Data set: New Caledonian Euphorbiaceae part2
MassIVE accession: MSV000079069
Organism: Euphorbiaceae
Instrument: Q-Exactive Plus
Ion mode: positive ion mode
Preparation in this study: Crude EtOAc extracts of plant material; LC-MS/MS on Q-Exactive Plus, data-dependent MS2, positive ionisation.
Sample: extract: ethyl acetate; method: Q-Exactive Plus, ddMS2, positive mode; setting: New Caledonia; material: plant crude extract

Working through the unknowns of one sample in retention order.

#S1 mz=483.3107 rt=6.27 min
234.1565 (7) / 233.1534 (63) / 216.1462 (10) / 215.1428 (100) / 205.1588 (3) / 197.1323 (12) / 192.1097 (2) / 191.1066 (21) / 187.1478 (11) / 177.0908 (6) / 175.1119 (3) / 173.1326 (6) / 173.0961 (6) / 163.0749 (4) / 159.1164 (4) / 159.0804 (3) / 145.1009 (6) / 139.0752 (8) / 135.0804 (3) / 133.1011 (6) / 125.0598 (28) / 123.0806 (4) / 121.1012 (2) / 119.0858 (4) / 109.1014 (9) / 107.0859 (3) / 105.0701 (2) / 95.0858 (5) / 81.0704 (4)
Low-mass fragments fit 173.1326 C13H17+, 145.1009 C11H13+, 125.0598 C7H9O2+, 109.1014 C8H13+. No confident formula. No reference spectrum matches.

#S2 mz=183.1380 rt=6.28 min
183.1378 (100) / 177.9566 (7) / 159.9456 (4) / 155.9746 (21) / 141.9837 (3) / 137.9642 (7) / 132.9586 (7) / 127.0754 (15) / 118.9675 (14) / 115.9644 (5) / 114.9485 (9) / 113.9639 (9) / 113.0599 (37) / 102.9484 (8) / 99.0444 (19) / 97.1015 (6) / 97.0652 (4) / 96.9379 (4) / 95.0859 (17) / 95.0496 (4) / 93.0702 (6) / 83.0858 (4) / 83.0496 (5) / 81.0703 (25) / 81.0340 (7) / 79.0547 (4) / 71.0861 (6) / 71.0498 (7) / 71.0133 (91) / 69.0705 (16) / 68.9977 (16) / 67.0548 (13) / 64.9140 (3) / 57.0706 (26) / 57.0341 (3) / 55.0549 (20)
Low-mass fragments fit 127.0754 C7H11O2+, 113.0599 C6H9O2+, 99.0444 C5H7O2+, 97.1015 C7H13+, 95.0859 C7H11+, 93.0702 C7H9+, 83.0496 C5H7O+, 81.0703 C6H9+, 81.0340 C5H5O+, 71.0861 C5H11+, 71.0498 C4H7O+, 71.0133 C3H3O2+, 69.0705 C5H9+, 67.0548 C5H7+. No confident formula. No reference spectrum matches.

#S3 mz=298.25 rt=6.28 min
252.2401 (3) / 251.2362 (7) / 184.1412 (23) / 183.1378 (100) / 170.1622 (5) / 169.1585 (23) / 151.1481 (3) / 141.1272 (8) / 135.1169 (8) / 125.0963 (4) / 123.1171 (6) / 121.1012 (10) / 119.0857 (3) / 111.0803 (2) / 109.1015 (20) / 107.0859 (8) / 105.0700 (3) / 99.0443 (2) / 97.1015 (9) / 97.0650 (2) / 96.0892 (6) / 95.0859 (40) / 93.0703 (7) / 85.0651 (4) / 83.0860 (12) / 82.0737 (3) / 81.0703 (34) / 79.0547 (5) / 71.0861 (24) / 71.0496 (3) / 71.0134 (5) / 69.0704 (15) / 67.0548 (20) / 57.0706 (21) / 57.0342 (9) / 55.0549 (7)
Low-mass fragments fit 141.1272 C9H17O+, 109.1015 C8H13+, 107.0859 C8H11+, 97.1015 C7H13+, 95.0859 C7H11+, 93.0703 C7H9+, 83.0860 C6H11+, 81.0703 C6H9+, 71.0861 C5H11+, 71.0134 C3H3O2+, 69.0704 C5H9+, 67.0548 C5H7+. No confident formula. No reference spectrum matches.
